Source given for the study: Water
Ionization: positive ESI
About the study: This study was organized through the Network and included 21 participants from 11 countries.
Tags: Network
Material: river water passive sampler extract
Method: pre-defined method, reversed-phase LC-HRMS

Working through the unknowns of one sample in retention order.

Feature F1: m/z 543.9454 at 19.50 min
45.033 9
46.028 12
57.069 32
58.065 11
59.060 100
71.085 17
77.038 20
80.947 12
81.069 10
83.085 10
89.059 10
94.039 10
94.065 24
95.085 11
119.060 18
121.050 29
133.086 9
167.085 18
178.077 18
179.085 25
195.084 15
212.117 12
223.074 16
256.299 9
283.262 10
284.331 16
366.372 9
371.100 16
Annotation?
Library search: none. No formula scored well. Low-mass fragments fit 94.065 C6H8N+, 83.085 C6H11+, 58.065 C3H8N+.

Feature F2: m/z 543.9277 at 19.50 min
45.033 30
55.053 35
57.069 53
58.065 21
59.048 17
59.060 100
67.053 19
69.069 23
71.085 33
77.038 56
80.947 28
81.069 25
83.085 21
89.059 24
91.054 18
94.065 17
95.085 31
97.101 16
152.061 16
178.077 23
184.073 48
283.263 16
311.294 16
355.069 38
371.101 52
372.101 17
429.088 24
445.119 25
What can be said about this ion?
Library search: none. No formula scored well. Low-mass fragments fit 97.101 C7H13+, 94.065 C6H8N+.

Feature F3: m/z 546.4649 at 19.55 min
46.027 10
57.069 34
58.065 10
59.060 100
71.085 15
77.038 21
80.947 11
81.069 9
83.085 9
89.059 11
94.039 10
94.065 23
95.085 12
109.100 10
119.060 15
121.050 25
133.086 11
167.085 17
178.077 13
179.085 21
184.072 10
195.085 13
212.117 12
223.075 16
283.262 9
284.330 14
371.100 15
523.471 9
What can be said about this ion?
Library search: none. No formula scored well. Low-mass fragments fit 94.065 C6H8N+.

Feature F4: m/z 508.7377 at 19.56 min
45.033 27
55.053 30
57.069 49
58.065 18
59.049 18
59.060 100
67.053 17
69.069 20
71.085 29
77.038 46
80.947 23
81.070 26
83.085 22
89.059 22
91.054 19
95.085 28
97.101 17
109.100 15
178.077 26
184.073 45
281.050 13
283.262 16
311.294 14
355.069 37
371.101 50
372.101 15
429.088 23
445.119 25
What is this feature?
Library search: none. No formula scored well. Low-mass fragments fit 97.101 C7H13+, 83.085 C6H11+, 81.070 C6H9+, 58.065 C3H8N+.

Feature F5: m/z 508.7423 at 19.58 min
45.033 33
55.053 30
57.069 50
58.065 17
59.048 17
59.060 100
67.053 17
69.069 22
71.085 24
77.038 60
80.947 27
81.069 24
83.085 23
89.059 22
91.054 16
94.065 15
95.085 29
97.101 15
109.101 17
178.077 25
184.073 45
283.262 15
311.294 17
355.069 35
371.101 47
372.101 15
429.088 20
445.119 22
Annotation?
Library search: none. No formula scored well. Low-mass fragments fit 97.101 C7H13+, 94.065 C6H8N+, 83.085 C6H11+, 58.065 C3H8N+.

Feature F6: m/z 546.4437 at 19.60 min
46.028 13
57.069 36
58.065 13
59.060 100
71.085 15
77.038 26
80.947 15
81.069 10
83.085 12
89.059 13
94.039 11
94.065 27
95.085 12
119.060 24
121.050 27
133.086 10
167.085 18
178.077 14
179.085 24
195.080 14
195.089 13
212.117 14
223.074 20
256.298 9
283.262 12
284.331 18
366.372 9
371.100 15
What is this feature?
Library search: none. No formula scored well. Low-mass fragments fit 94.065 C6H8N+, 58.065 C3H8N+.

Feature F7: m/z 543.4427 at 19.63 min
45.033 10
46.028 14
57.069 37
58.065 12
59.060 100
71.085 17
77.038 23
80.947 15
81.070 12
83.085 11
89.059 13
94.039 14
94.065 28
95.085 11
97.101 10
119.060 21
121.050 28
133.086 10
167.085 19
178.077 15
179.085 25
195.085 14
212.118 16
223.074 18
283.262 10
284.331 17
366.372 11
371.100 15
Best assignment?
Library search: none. No formula scored well. Low-mass fragments fit 97.101 C7H13+, 94.065 C6H8N+, 81.070 C6H9+, 58.065 C3H8N+.

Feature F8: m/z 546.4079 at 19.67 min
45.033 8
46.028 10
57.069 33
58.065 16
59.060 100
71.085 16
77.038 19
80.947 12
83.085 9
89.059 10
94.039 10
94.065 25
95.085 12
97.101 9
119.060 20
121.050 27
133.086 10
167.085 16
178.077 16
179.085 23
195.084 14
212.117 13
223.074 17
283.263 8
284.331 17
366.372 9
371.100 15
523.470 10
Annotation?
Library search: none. No formula scored well. Low-mass fragments fit 97.101 C7H13+, 94.065 C6H8N+, 58.065 C3H8N+.
